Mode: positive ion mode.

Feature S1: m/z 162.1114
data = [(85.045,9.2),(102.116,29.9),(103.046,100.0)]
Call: Best ion formula, uncertain: C7H16NO3+. A better scan would help confirm this. Some main peaks are unassigned, so the spectrum may be mixed. It comes off at 2.1 min.

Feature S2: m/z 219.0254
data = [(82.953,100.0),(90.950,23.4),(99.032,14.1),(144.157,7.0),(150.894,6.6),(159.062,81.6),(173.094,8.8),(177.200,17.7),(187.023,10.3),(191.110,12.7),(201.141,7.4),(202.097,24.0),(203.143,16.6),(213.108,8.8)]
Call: Likely inorganic or metal-containing ion. A better scan would help confirm this. It comes off at 2.0 min.

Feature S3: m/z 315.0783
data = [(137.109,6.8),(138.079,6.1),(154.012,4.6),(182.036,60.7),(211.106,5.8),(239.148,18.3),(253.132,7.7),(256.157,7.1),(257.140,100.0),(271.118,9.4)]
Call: Best ion formula, uncertain: C10H16N2NaO8+. A better scan would help confirm this. Some main peaks are unassigned, so the spectrum may be mixed. It comes off at 2.1 min.

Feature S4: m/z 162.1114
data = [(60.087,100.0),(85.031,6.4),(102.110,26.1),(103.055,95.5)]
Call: Best ion formula, uncertain: C7H16NO3+. A better scan would help confirm this. Some main peaks are unassigned, so the spectrum may be mixed. It comes off at 2.0 min.

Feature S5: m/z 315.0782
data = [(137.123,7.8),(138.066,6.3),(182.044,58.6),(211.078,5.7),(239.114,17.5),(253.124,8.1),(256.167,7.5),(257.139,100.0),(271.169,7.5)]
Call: Best ion formula, uncertain: C10H16N2NaO8+. A better scan would help confirm this. Some main peaks are unassigned, so the spectrum may be mixed. It comes off at 2.1 min.

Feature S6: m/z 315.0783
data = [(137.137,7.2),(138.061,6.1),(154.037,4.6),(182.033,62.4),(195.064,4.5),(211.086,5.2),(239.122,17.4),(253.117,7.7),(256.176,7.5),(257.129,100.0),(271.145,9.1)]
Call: Best ion formula, uncertain: C10H16N2NaO8+. A better scan would help confirm this. Some main peaks are unassigned, so the spectrum may be mixed. It comes off at 2.0 min.

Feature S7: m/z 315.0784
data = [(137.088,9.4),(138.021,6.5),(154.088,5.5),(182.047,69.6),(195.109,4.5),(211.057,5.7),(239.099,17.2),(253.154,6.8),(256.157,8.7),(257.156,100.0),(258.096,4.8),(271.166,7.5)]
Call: The ion is C10H16N2NaO8+. A better scan would help confirm this. Some main peaks are unassigned, so the spectrum may be mixed. It comes off at 2.0 min.

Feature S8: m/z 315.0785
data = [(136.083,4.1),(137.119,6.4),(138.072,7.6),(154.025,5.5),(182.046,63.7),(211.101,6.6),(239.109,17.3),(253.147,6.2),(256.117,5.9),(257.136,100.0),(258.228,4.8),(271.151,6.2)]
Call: The ion is C10H16N2NaO8+. A better scan would help confirm this. Some main peaks are unassigned, so the spectrum may be mixed. It comes off at 2.0 min.

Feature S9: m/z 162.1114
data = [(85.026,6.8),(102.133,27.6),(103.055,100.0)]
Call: Best ion formula, uncertain: C7H16NO3+. A better scan would help confirm this. Some main peaks are unassigned, so the spectrum may be mixed. It comes off at 2.1 min.

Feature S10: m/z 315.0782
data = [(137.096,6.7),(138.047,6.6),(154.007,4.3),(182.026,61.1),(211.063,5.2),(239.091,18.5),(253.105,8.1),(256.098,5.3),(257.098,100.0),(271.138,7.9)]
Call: Best ion formula, uncertain: C10H16N2NaO8+. A better scan would help confirm this. Some main peaks are unassigned, so the spectrum may be mixed. It comes off at 2.0 min.

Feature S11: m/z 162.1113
data = [(60.045,100.0,"C2H6NO+"),(85.012,7.3),(102.091,26.4,"C5H12NO+"),(103.035,93.2)]
Call: Best ion formula, uncertain: C7H16NO3+. A better scan would help confirm this. It comes off at 2.1 min.

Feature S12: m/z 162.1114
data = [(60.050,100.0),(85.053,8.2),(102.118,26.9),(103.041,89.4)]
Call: Best ion formula, uncertain: C7H16NO3+. A better scan would help confirm this. Some main peaks are unassigned, so the spectrum may be mixed. It comes off at 2.0 min.

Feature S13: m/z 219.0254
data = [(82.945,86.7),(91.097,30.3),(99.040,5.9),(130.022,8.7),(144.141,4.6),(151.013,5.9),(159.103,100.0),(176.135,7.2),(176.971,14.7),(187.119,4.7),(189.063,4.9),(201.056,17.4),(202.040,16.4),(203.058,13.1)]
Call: Likely inorganic or metal-containing ion. A better scan would help confirm this. It comes off at 2.1 min.

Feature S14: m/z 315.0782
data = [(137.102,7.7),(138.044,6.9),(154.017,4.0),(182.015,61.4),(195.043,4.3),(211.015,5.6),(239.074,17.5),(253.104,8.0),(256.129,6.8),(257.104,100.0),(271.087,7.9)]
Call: Best ion formula, uncertain: C10H16N2NaO8+. A better scan would help confirm this. Some main peaks are unassigned, so the spectrum may be mixed. It comes off at 2.1 min.

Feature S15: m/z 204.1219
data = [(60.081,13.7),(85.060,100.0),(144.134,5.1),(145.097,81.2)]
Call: The ion is C9H18NO4+. A better scan would help confirm this. Some main peaks are unassigned, so the spectrum may be mixed. It comes off at 2.0 min.

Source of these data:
Mass spectrometer: LTQ Orbitrap Velos (Thermo Scientific)
Sample metadata: run type: pooled QC
Title: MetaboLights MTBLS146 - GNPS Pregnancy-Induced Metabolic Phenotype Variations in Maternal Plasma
Tags: Homo sapiens
